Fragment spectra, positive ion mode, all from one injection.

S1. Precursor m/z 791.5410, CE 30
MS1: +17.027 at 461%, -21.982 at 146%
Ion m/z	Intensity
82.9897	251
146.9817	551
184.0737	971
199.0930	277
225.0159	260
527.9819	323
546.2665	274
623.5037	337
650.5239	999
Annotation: The ion is C45H77NO8P+. The selected precursor is its M+1 isotope peak. RT = 601 s

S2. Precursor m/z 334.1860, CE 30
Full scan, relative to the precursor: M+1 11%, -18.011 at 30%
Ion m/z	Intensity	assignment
68.9861	421
79.0350	362
95.0853	438	C7H11+
97.0646	999	C6H9O+
101.0592	626	C5H9O2+
109.0640	497	C7H9O+
115.0754	837	C6H11O2+
171.1015	428	C9H15O3+
275.7157	377
Annotation: Tentative composition C15H28NO7+. This scan alone may not settle the call. RT = 599 s

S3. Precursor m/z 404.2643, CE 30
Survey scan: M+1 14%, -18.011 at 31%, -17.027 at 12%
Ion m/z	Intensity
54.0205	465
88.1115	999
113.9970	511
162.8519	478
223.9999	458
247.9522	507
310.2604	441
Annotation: Tentative composition C20H38NO7+. This ion alone may not settle the call. Some main peaks are unassigned, so the spectrum may be mixed. RT = 601 s

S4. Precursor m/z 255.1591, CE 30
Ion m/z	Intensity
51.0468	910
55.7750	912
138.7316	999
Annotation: The ion is C14H23O4+. This scan alone may not settle the call. Some main peaks are unassigned, so the spectrum may be mixed. The spectrum may be mixed. RT = 600 s

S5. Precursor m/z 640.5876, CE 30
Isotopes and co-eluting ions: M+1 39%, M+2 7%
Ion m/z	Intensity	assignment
91.0214	38
123.1470	38
184.0720	40
191.0480	43
242.9913	36
255.2321	133	C16H31O2+
274.1945	37
283.2629	999	C18H35O2+
284.2677	50
311.2948	140	C20H39O2+
453.1929	44
640.5901	263	C39H78NO5+ (precursor)
Annotation: Tentative composition C39H78NO5+. RT = 600 s

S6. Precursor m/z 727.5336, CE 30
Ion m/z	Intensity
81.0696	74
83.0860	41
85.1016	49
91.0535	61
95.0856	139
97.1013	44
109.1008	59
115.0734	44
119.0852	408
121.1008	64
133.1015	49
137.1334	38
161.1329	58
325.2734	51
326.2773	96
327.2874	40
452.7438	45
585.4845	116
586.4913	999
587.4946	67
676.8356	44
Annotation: Fragments with one fitting formula: 121.1008 C9H13+, 119.0852 C9H11+, 109.1008 C8H13+, 95.0856 C7H11+, 81.0696 C6H9+. The spectrum may be mixed. RT = 601 s

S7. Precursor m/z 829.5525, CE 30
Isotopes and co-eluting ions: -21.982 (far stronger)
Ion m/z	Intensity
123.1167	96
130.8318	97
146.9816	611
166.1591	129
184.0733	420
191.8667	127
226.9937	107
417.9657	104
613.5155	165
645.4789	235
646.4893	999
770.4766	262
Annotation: Tentative composition C46H80NNaO8P+. The selected precursor is its M+1 isotope peak. RT = 601 s

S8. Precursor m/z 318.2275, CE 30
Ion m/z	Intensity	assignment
55.0179	388	C3H3O+
70.9191	388
97.0644	781	C6H9O+
99.0440	999	C5H7O2+
101.0594	666	C5H9O2+
108.1428	361
115.0753	448	C6H11O2+
123.0800	369	C8H11O+
Annotation: Tentative composition C16H32NO5+. This scan alone may not settle the call. The spectrum may be mixed. RT = 600 s

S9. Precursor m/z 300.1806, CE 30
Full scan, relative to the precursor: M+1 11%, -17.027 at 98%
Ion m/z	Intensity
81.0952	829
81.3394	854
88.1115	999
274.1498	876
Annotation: Tentative composition C15H26NO5+. This scan alone may not settle the call. Some main peaks are unassigned, so the spectrum may be mixed. RT = 599 s

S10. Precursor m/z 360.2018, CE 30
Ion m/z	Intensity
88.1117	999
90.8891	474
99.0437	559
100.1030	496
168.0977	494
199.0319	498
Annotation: Tentative composition C17H30NO7+. This ion alone may not settle the call. Some main peaks are unassigned, so the spectrum may be mixed. The spectrum may be mixed. RT = 601 s

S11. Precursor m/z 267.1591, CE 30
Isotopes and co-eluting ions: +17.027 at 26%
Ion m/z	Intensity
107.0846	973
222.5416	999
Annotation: Tentative composition C15H23O4+. This scan alone may not settle the call. Some main peaks are unassigned, so the spectrum may be mixed. RT = 599 s

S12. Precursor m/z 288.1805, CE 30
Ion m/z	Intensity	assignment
55.9459	139
88.0757	319	C4H10NO+
106.0858	999	C4H12NO2+
227.1996	240
227.2639	168
Annotation: The ion is C14H26NO5+. This scan alone may not settle the call. The spectrum may be mixed. RT = 599 s

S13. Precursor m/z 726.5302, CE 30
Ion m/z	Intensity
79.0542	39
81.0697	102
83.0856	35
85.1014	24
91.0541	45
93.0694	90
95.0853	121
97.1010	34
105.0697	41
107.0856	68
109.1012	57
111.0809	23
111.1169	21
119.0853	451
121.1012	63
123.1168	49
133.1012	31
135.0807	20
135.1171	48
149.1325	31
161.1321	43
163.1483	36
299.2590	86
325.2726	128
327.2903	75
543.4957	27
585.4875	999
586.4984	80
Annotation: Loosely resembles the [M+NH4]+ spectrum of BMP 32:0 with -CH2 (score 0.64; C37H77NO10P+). Candidate ion formulas, none certain: C44H72NO7+ (score 0.84, explains 91%). The first would be C44H71NO7 as [M+H]+. Under C44H72NO7+: assigned ions: 586.4984 C41H64NO+, 585.4875 C38H65O4+, 325.2726 C20H37O3+, 161.1321 C12H17+, 135.1171 C10H15+, 123.1168 C9H15+, 121.1012 C9H13+, 119.0853 C9H11+, 109.1012 C8H13+, 107.0856 C8H11+, 105.0697 C8H9+, 95.0853 C7H11+, 93.0694 C7H9+, 91.0541 C7H7+, 81.0697 C6H9+. The spectrum may be mixed. RT = 601 s

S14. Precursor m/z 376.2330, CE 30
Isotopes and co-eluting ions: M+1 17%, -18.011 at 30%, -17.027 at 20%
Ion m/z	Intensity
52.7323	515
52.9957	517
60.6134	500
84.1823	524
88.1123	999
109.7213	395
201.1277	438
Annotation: Tentative composition C18H34NO7+. This scan alone may not settle the call. Some main peaks are unassigned, so the spectrum may be mixed. RT = 601 s

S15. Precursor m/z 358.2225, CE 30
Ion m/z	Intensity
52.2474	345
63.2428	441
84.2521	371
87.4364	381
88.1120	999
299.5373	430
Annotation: Tentative composition C18H32NO6+. This ion alone may not settle the call. Some main peaks are unassigned, so the spectrum may be mixed. The spectrum may be mixed. RT = 598 s

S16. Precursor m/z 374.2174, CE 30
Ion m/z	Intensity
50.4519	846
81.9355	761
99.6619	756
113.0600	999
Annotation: Tentative composition C18H32NO7+. This scan alone may not settle the call. Some main peaks are unassigned, so the spectrum may be mixed. The spectrum may be mixed. RT = 601 s

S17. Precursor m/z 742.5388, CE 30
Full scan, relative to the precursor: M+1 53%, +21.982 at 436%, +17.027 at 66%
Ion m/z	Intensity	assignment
184.0733	999	C5H15NO4P+
573.4871	683	C37H65O4+
613.5233	469
Annotation: Likely formula C41H76NO8P ([M+H]+, ion C41H77NO8P+). Class: Glycerophospholipids. This scan alone may not settle the call. RT = 601 s

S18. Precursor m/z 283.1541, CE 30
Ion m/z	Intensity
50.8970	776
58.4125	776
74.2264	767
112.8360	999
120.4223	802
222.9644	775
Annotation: Tentative composition C15H23O5+. This scan alone may not settle the call. Some main peaks are unassigned, so the spectrum may be mixed. The spectrum may be mixed. RT = 601 s

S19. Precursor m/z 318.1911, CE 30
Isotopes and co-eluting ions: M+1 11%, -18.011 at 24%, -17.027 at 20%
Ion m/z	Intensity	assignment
97.0646	999	C6H9O+
113.0595	699	C6H9O2+
115.0753	613	C6H11O2+
Annotation: The ion is C15H28NO6+. RT = 600 s

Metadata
Sample origin: Caenorhabditis elegans
MS platform: Thermo Orbitrap ID-X Tribrid
Material: whole worms (day 1 adults)
Method: positive mode lipidomics, C18
Genotype: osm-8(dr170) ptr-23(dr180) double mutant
Time: day 1 adult
Medium: NGM plates with OP50, 51 mM NaCl
Sample: sample source: C.Elegans tissue
Title: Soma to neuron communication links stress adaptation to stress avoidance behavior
